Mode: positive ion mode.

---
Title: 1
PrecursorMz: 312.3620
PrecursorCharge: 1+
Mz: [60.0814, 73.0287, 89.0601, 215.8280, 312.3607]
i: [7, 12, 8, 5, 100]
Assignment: Tentative composition C21H46N+. Eluted at 11.7 min.

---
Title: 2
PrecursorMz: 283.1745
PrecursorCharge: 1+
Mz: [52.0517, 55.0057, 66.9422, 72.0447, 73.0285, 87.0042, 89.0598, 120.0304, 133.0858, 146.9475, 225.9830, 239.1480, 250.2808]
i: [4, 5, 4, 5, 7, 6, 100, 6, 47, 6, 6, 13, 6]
annotation: [null, null, null, null, "C3H5O2+", null, "C4H9O2+", null, "C6H13O3+", null, null, "C10H23O6+ loss of C2H4O", null]
Assignment: Likely Hexaethylene glycol, OCCOCCOCCOCCOCCOCCO (C12H26O7, [M+H]+). Confidence 0.86. Eluted at 11.9 min.
Ranked candidates for C12H26O7 [M+H]+: Hexaethylene glycol, OCCOCCOCCOCCOCCOCCO: 0.86 | something else: 0.14

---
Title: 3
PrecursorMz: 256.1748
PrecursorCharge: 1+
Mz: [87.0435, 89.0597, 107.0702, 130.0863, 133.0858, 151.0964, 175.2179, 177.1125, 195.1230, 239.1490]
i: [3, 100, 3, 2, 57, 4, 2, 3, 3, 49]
annotation: [null, "C4H9O2+", null, null, "C6H13O3+", null, null, null, null, "C10H23O6+ loss of NH3"]
Assignment: Likely pentaethylene glycol, OCCOCCOCCOCCOCCO or a close isomer (C10H22O6, [M+NH4]+). Confidence 0.75. Eluted at 11.8 min.
Ranked candidates for C10H22O6 [M+NH4]+: pentaethylene glycol, OCCOCCOCCOCCOCCO: 0.46 | something else: 0.54

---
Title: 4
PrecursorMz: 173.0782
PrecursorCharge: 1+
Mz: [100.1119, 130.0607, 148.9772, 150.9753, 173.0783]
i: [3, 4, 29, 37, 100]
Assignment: Likely inorganic or metal-containing ion. Confidence 0.80. Eluted at 11.6 min.

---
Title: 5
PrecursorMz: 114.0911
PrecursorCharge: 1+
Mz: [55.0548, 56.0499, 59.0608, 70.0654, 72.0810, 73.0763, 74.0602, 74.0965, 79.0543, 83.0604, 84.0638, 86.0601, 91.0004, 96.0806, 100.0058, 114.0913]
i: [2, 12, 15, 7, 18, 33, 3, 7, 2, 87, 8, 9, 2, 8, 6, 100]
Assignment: Likely formula C6H11NO ([M+H]+, ion C6H12NO+). Eluted at 11.9 min.

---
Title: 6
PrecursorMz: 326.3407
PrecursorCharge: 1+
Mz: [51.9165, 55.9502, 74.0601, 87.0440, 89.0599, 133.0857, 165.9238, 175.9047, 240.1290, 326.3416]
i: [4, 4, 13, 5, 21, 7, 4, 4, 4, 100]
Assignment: No confident match or formula. Eluted at 11.8 min.

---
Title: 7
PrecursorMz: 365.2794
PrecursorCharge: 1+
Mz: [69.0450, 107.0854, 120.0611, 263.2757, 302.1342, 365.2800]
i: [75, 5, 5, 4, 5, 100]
annotation: ["C3H5N2+", "C8H11+", null, null, null, "precursor"]
Assignment: Tentative composition C21H37N2O3+. Confidence 0.71. Eluted at 11.7 min.

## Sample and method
Acquired on: Q Exactive
Sample: method: Luna 1.6 um C18 PS; run type: blank
Project: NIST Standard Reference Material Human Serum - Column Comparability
